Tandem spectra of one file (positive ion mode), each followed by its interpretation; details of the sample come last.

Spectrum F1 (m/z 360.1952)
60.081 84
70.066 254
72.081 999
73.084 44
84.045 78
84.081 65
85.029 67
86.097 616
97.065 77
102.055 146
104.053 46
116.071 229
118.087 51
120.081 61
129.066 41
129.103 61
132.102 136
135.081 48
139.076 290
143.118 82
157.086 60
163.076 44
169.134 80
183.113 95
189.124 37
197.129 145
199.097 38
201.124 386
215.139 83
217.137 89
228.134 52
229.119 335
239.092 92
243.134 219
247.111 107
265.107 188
Ranked ion formulas (unconfirmed): C16H30N3O4S+, score 0.52. Top candidate: [M+H]+ of C16H29N3O4S. If C16H30N3O4S+: fragment formulas: 247.111 C10H19N2O3S+, 243.134 C11H19N2O4+, 229.119 C10H17N2O4+, 228.134 C10H18N3O3+, 217.137 C10H21N2OS+, 215.139 C10H19N2O3+, 201.124 C9H17N2O3+, 197.129 C10H17N2O2+, 183.113 C9H15N2O2+, 169.134 C9H17N2O+, 163.076 C10H11O2+, 157.086 C8H13O3+, 143.118 C7H15N2O+, 139.076 C8H11O2+, 135.081 C9H11O+, 132.102 C6H14NO2+, 129.103 C6H13N2O+, 129.066 C5H9N2O2+, 120.081 C8H10N+, 118.087 C5H12NO2+, 116.071 C5H10NO2+, 104.053 C4H10NS+, 102.055 C4H8NO2+, 97.065 C6H9O+, 86.097 C5H12N+, 85.029 C4H5O2+, 84.081 C5H10N+, 84.045 C4H6NO+, 72.081 C4H10N+, 70.066 C4H8N+, 60.081 C3H10N+. Retention time: 136 s.

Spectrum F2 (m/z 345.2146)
70.065 109 C4H8N+
72.081 651 C4H10N+
74.060 40 C3H8NO+
84.045 27
84.081 57 C5H10N+
86.097 561 C5H12N+
87.055 29
88.039 40 C3H6NO2+
89.060 31
116.071 114 C5H10NO2+
120.081 35
127.087 91 C6H11N2O+
132.102 115 C6H14NO2+
134.081 28
141.103 55 C7H13N2O+
142.087 83 C7H12NO2+
155.118 26
157.134 30
169.097 103 C8H13N2O2+
183.113 45 C9H15N2O2+
185.165 41 C10H21N2O+
186.124 110 C8H16N3O2+
187.108 999 C8H15N2O3+
187.145 66 C9H19N2O2+
188.112 40
197.092 28
200.140 83 C9H18N3O2+
201.124 108 C9H17N2O3+
214.119 99 C9H16N3O3+
215.103 177 C9H15N2O4+
215.139 30
226.119 33
228.135 41 C10H18N3O3+
229.119 65 C10H17N2O4+
246.145 36
247.129 33
Ion C15H29N4O5+, likely [M+H]+ of C15H28N4O5; structure open. (p = 0.94). Retention time: 131 s.
Structure candidates for C15H28N4O5 [M+H]+, most likely first: Val-Asn-Ile, CCC(C)C(NC(=O)C(CC(N)=O)NC(=O)C(N)C(C)C)C(=O)O 0.19; Val-Asn-Leu, CC(C)CC(NC(=O)C(CC(N)=O)NC(=O)C(N)C(C)C)C(=O)O 0.05; none of these 0.76

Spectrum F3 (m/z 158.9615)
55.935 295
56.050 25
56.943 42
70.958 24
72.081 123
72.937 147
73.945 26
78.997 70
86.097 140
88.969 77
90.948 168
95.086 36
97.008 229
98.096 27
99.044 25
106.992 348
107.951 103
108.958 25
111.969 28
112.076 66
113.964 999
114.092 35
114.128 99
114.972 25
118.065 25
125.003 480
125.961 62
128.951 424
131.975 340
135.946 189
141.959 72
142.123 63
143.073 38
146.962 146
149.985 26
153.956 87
Reads as inorganic or metal-containing ion. (p = 0.80). Retention time: 127 s.

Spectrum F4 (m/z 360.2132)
70.065 183 C4H8N+
72.081 999 C4H10N+
73.084 49
84.045 68 C4H6NO+
84.081 62 C5H10N+
86.097 687 C5H12N+
102.055 167 C4H8NO2+
104.053 38
116.071 316 C5H10NO2+
118.087 46 C5H12NO2+
120.081 142 C8H10N+
129.102 50 C6H13N2O+
132.102 108 C6H14NO2+
139.076 42 C8H11O2+
143.118 90 C7H15N2O+
146.118 37
150.059 41
151.087 55 C8H11N2O+
171.113 37
179.082 41 C9H11N2O2+
183.113 60 C9H15N2O2+
185.165 193 C10H21N2O+
189.124 36
196.109 93 C9H14N3O2+
197.129 130 C10H17N2O2+
201.124 495 C9H17N2O3+
202.128 41
213.160 78 C11H21N2O2+
215.139 90 C10H19N2O3+
217.137 76
219.149 61 C13H19N2O+
229.119 382 C10H17N2O4+
230.123 38
243.134 238 C11H19N2O4+
244.138 50
247.111 52
Ion C16H30N3O6+, likely [M+H]+ of C16H29N3O6; structure open. (p = 0.98). Retention time: 138 s.
Structure candidates for C16H29N3O6 [M+H]+, most likely first: Val-Glu-Ile, CCC(C)C(NC(=O)C(CCC(=O)O)NC(=O)C(N)C(C)C)C(=O)O 0.07; Glu-Val-Ile, CCC(C)C(NC(=O)C(NC(=O)C(N)CCC(=O)O)C(C)C)C(=O)O 0.03; none of these 0.90

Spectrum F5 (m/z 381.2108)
56.050 65 C3H6N+
70.065 347 C4H8N+
72.081 370 C4H10N+
74.060 86 C3H8NO+
84.045 95 C4H6NO+
84.081 282 C5H10N+
86.097 400 C5H12N+
102.055 48 C4H8NO2+
110.071 999 C5H8N3+
116.071 187 C5H10NO2+
120.081 300 C8H10N+
123.053 118 C4H8N2NaO+
127.039 53 C6H7O3+
129.102 100 C6H13N2O+
130.050 57 C5H8NO3+
130.087 58 C6H12NO2+
136.076 192 C8H10NO+
156.077 62 C6H10N3O2+
169.059 121 C5H10N2NaO3+
171.150 51 C9H19N2O+
178.134 140 C10H16N3+
192.103 69 C11H14NO2+
199.145 51 C10H19N2O2+
219.134 45 C9H19N2O4+
223.155 382
234.124 167
237.124 44 C12H17N2O3+
251.150 386 C12H19N4O2+
253.153 49
264.132 57 C11H19N3NaO3+
265.117 50 C11H18N2NaO4+
268.127 56 C10H19N3NaO4+
269.111 176 C10H18N2NaO5+
282.143 419 C11H21N3NaO4+
283.146 48
381.211 599 C16H30N4NaO5+ (precursor)
Ion C16H30N4NaO5+, likely [M+Na]+ of C16H30N4O5; structure open. (p = 0.76). Retention time: 124 s.
Structure candidates for C16H30N4O5 [M+Na]+, most likely first: Ile-Gln-Val, CCC(C)C(N)C(=O)NC(CCC(N)=O)C(=O)NC(C(=O)O)C(C)C 0.14; Leu-Gln-Val, CC(C)CC(N)C(=O)NC(CCC(N)=O)C(=O)NC(C(=O)O)C(C)C 0.03; none of these 0.83

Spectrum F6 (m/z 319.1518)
70.065 126 C4H8N+
72.081 147 C4H10N+
84.081 64 C5H10N+
86.097 179 C5H12N+
87.055 52 C3H7N2O+
88.039 47 C3H6NO2+
110.071 48 C5H8N3+
114.092 44 C6H12NO+
116.071 74 C5H10NO2+
120.081 39
130.066 102 C9H8N+
132.081 43 C9H10N+
143.046 46 C5H7N2O3+
143.118 70 C7H15N2O+
146.060 47 C9H8NO+
159.113 566 C7H15N2O2+
160.116 83
173.092 51 C7H13N2O3+
173.129 69
187.087 37
187.108 110 C8H15N2O3+
188.071 315 C11H10NO2+
203.082 44 C11H11N2O2+
205.097 76 C11H13N2O2+
231.077 83 C12H11N2O3+
233.140 46 C12H17N4O+
245.092 51
259.119 190 C13H15N4O2+
274.119 65
277.130 999 C13H17N4O3+
278.133 151
284.115 43 C14H14N5O2+
285.087 45
302.125 535 C14H16N5O3+
303.129 91
319.151 799 C14H19N6O3+ (precursor)
Ion formula probably C14H19N6O3+. This scan alone may not settle the call. (p = 0.75). Retention time: 121 s.

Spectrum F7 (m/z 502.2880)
56.050 106 C3H6N+
60.045 78 C2H6NO+
70.065 999 C4H8N+
72.081 566 C4H10N+
74.060 357 C3H8NO+
84.045 204 C4H6NO+
84.081 404 C5H10N+
86.097 657 C5H12N+
101.071 103 C4H9N2O+
110.071 109 C5H8N3+
116.071 267 C5H10NO2+
118.086 73 C5H12NO2+
129.103 375 C6H13N2O+
130.050 98 C5H8NO3+
130.087 71 C6H12NO2+
136.076 69 C8H10NO+
155.118 80 C8H15N2O+
157.097 259 C7H13N2O2+
171.113 97 C8H15N2O2+
173.129 313 C8H17N2O2+
181.097 69 C9H13N2O2+
183.113 143 C9H15N2O2+
185.092 234 C8H13N2O3+
186.124 82 C8H16N3O2+
187.108 105 C8H15N2O3+
192.066 67 C10H10NO3+
201.124 206 C9H17N2O3+
203.103 283 C8H15N2O4+
215.139 67 C10H19N2O3+
229.155 136 C11H21N2O3+
240.134 89 C11H18N3O3+
268.129 283 C12H18N3O4+
286.140 107 C12H20N3O5+
349.188 89
367.198 90 C17H27N4O5+
502.289 72 C22H40N5O8+ (precursor)
Ion formula probably C22H40N5O8+. (p = 0.53). Retention time: 126 s.

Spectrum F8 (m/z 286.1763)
60.045 75 C2H6NO+
69.070 28
70.066 201 C4H8N+
72.081 353 C4H10N+
74.060 30
75.056 46 C2H7N2O+
81.045 27
84.081 112 C5H10N+
86.097 589 C5H12N+
87.100 27
91.889 24
95.060 28
105.070 24
110.072 36
116.071 136 C5H10NO2+
117.074 39
118.086 41 C5H12NO2+
120.081 251 C8H10N+
123.056 417 C6H7N2O+
124.059 31
129.103 999 C6H13N2O+
130.087 27
130.106 55
132.102 200 C6H14NO2+
143.118 314 C7H15N2O+
144.122 43
147.113 25
157.097 192 C7H13N2O2+
171.112 29
173.129 73 C8H17N2O2+
187.108 63 C8H15N2O3+
227.115 27
229.098 27
242.186 21
259.280 21
Ion formula probably C13H24N3O4+. Class: Carboxylic acids and derivatives. (p = 0.55). Retention time: 122 s.
Structure candidates for C13H23N3O4 [M+H]+, most likely first: CC(C)CC(N)C(=O)NCC(=O)N1CCCC1C(=O)O 0.14; none of these 0.86

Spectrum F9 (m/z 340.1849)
55.055 33 C4H7+
60.045 44 C2H6NO+
69.034 34 C4H5O+
70.065 283 C4H8N+
72.081 231 C4H10N+
74.060 38 C3H8NO+
84.045 74 C4H6NO+
84.081 300 C5H10N+
86.097 471 C5H12N+
91.889 44
110.072 131 C5H8N3+
111.045 53 C6H7O2+
116.071 199 C5H10NO2+
118.087 41 C5H12NO2+
120.081 123 C8H10N+
128.032 108 C3H7NNaO3+
129.103 140 C6H13N2O+
130.087 51 C6H12NO2+
132.103 53 C6H14NO2+
136.076 105 C8H10NO+
147.113 33 C6H15N2O2+
154.084 52 C6H13NNaO2+
156.077 64 C6H10N3O2+
164.071 31 C9H10NO2+
173.129 75 C8H17N2O2+
179.071 41 C10H11O3+
187.108 34 C8H15N2O3+
207.076 79
211.106 57 C8H16N2NaO3+
225.124 35 C11H17N2O3+
227.100 249 C8H16N2NaO4+
228.104 31
231.076 34
241.116 230 C9H18N2NaO4+
310.174 52 C13H25N3NaO4+
340.185 999 C14H27N3NaO5+ (precursor)
Ion C14H27N3NaO5+, likely [M+Na]+ of C14H27N3O5; structure open. (p = 0.71). Retention time: 127 s.

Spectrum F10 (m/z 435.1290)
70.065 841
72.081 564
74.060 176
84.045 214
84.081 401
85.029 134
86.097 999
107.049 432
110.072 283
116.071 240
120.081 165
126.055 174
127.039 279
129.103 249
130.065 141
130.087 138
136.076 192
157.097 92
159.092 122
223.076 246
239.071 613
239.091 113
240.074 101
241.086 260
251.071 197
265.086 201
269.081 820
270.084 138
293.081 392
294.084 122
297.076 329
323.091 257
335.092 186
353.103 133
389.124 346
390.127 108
Neutral losses: CH2O2 to 389.124. Fragments with one fitting formula: 159.092 C10H11N2+, 157.097 C7H13N2O2+, 136.076 C8H10NO+, 130.087 C6H12NO2+, 130.065 C9H8N+, 129.103 C6H13N2O+, 127.039 C6H7O3+, 126.055 C6H8NO2+, 120.081 C8H10N+, 116.071 C5H10NO2+, 110.072 C5H8N3+, 107.049 C7H7O+, 86.097 C5H12N+, 85.029 C4H5O2+, 84.081 C5H10N+, 84.045 C4H6NO+, 74.060 C3H8NO+, 72.081 C4H10N+, 70.065 C4H8N+. Retention time: 127 s.

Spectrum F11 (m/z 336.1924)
56.050 30
70.066 509 C4H8N+
71.069 27
72.081 122 C4H10N+
74.060 27
84.045 30
84.081 271 C5H10N+
86.097 807 C5H12N+
87.100 55
90.055 25
91.889 27
110.071 63 C5H8N3+
112.087 118 C5H10N3+
116.071 76 C5H10NO2+
120.081 999 C8H10N+
121.065 28
121.084 69
129.103 153 C6H13N2O+
130.087 78 C6H12NO2+
136.076 38
189.124 63 C8H17N2O3+
202.098 40 C11H12N3O+
205.106 28
217.155 57 C10H21N2O3+
220.108 23
223.108 35
224.111 21
233.165 433 C14H21N2O+
234.169 87
247.120 20
261.160 96 C15H21N2O2+
262.164 22
265.129 26
Tentatively Leu-Phe-Gly, CC(C)CC(N)C(=O)NC(Cc1ccccc1)C(=O)NCC(=O)O or a related isomer (C17H25N3O4, [M+H]+). Class: Polypeptides. (p = 0.52). Retention time: 134 s.
Structure candidates for C17H25N3O4 [M+H]+, most likely first: Leu-Phe-Gly, CC(C)CC(N)C(=O)NC(Cc1ccccc1)C(=O)NCC(=O)O 0.27; Ile-Phe-Gly, CCC(C)C(N)C(=O)NC(Cc1ccccc1)C(=O)NCC(=O)O 0.07; none of these 0.66

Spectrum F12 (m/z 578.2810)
70.065 999 C4H8N+
72.081 209 C4H10N+
74.060 82 C3H8NO+
84.044 150 C4H6NO+
84.081 332 C5H10N+
86.097 752 C5H12N+
87.100 65
95.061 65 C5H7N2+
102.055 79 C4H8NO2+
104.053 92
110.071 456 C5H8N3+
116.071 380 C5H10NO2+
120.081 220 C8H10N+
127.087 126 C6H11N2O+
129.103 201 C6H13N2O+
130.050 100 C5H8NO3+
130.087 124 C6H12NO2+
136.076 111 C8H10NO+
138.053 61 C5H9NNaO2+
147.076 66 C5H11N2O3+
156.077 69 C6H10N3O2+
157.133 69 C8H17N2O+
171.113 94 C8H15N2O2+
185.092 83 C8H13N2O3+
187.108 75 C8H15N2O3+
200.161 71
201.124 85 C9H17N2O3+
213.124 93 C10H17N2O3+
215.140 206 C10H19N2O3+
223.790 61
273.723 61
294.144 59
334.175 89
358.179 75
402.861 78
578.280 262 C25H41N5NaO9+ (precursor)
Ion C25H41N5NaO9+, likely [M+Na]+ of C25H41N5O9; structure open. This scan alone may not settle the call. (p = 0.85). Retention time: 134 s.

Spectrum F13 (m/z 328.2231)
70.065 190 C4H8N+
72.081 339 C4H10N+
84.081 148 C5H10N+
86.097 564 C5H12N+
87.100 22
116.071 999 C5H10NO2+
117.074 58
120.081 27
129.102 32
130.087 88 C6H12NO2+
168.102 35
185.165 434 C10H21N2O+
186.169 55
187.145 77 C9H19N2O2+
199.123 24
213.160 165 C11H21N2O2+
214.164 20
215.139 34
229.155 33
Tentatively Leu-Val-Pro, CC(C)CC(N)C(=O)NC(C(=O)N1CCCC1C(=O)O)C(C)C or a related isomer (C16H29N3O4, [M+H]+). Class: Carboxylic acids and derivatives. (p = 0.52). Retention time: 124 s.
Structure candidates for C16H29N3O4 [M+H]+, most likely first: Ile-Val-Pro, CCC(C)C(N)C(=O)NC(C(=O)N1CCCC1C(=O)O)C(C)C 0.10; Val-Ile-Pro, CCC(C)C(NC(=O)C(N)C(C)C)C(=O)N1CCCC1C(=O)O 0.08; Leu-Val-Pro, CC(C)CC(N)C(=O)NC(C(=O)N1CCCC1C(=O)O)C(C)C 0.06; Val-Leu-Pro, CC(C)CC(NC(=O)C(N)C(C)C)C(=O)N1CCCC1C(=O)O 0.04; none of these 0.72

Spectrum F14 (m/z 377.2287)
70.065 999 C4H8N+
72.081 201 C4H10N+
74.060 75 C3H8NO+
84.045 57 C4H6NO+
84.081 153 C5H10N+
85.040 49 C3H5N2O+
86.097 584 C5H12N+
104.053 63
110.072 87
112.076 109 C6H10NO+
116.071 153 C5H10NO2+
120.081 349 C8H10N+
129.066 81 C5H9N2O2+
129.103 93 C6H13N2O+
132.081 71 C9H10N+
136.076 243 C8H10NO+
144.081 199 C10H10N+
159.092 63 C10H11N2+
164.107 230 C10H14NO+
166.123 100 C10H16NO+
182.118 57 C10H16NO2+
195.041 248 C8H7N2O4+
200.129 203 C10H18NO3+
200.140 57
212.067 135
215.139 591 C10H19N2O3+
231.098 79 C9H15N2O5+
233.129 101
247.111 62
260.140 181
261.124 75 C14H17N2O3+
288.135 101
323.197 479 C17H27N2O4+
324.200 126
341.207 65 C17H29N2O5+
361.140 62
Ion formula probably C17H33N2O7+. This scan alone may not settle the call. (p = 0.71). Retention time: 127 s.

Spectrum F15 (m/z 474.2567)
70.065 227 C4H8N+
72.081 209 C4H10N+
74.060 33
84.045 94 C4H6NO+
84.081 148 C5H10N+
86.097 999 C5H12N+
87.055 101 C3H7N2O+
87.100 43
88.040 53 C3H6NO2+
102.055 148 C4H8NO2+
110.072 44 C5H8N3+
116.071 78 C5H10NO2+
118.087 40 C5H12NO2+
129.066 34
129.103 103 C6H13N2O+
132.102 29
136.076 36
156.077 38
157.061 53 C6H9N2O3+
157.097 38
159.092 28
173.129 35
181.061 41 C8H9N2O3+
187.109 51 C8H15N2O3+
197.129 32
199.072 85 C8H11N2O4+
201.124 98 C9H17N2O3+
215.139 54 C10H19N2O3+
216.098 137 C8H14N3O4+
217.082 35
226.082 121 C9H12N3O4+
229.119 44 C10H17N2O4+
231.171 127 C11H23N2O3+
244.093 282 C9H14N3O5+
245.076 55 C9H13N2O6+
357.177 137 C15H25N4O6+
Ion C20H36N5O8+, likely [M+H]+ of C20H35N5O8; structure open. This scan alone may not settle the call. (p = 0.72). Retention time: 135 s.

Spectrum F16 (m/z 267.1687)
60.045 102 C2H6NO+
70.066 119 C4H8N+
81.070 113 C6H9+
82.065 101 C5H8N+
84.081 220 C5H10N+
86.097 239 C5H12N+
93.070 125 C7H9+
94.065 138 C6H8N+
95.086 117 C7H11+
105.070 125 C8H9+
107.086 153 C8H11+
120.081 622 C8H10N+
121.065 104 C8H9O+
129.103 122 C6H13N2O+
133.102 160 C10H13+
135.081 150 C9H11O+
146.097 174 C10H12N+
148.113 814 C10H14N+
151.112 184 C10H15O+
154.084 258 C6H13NNaO2+
163.123 148 C10H15N2+
173.133 109
175.112 82 C12H15O+
179.107 190 C11H15O2+
180.102 369 C10H14NO2+
191.119 138
191.144 171
192.103 222
193.123 125 C12H17O2+
205.159 88
207.113 92
215.143 150
233.154 289
250.144 89
251.164 211
267.168 999 C12H24N2NaO3+ (precursor)
The ion is C12H24N2NaO3+. Class: Carboxylic acids and derivatives. This scan alone may not settle the call. (p = 0.91). Retention time: 138 s.
Structure candidates for C12H24N2O3 [M+Na]+, most likely first: Leucylleucine, CC(C)CC(N)C(=O)NC(CC(C)C)C(=O)O 0.11; H-Ile-Leu-OH, CCC(C)C(N)C(=O)NC(CC(C)C)C(=O)O 0.08; Isoleucylisoleucine, CCC(C)C(N)C(=O)NC(C(=O)O)C(C)CC 0.05; H-Leu-Ile-OH, CCC(C)C(NC(=O)C(N)CC(C)C)C(=O)O 0.03; none of these 0.73

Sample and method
Sample origin: Homo sapiens
Acquired on: Q Exactive
Preparation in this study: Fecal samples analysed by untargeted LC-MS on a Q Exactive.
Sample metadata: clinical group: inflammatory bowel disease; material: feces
Data set: IBD Stool Samples Metabolomics
MassIVE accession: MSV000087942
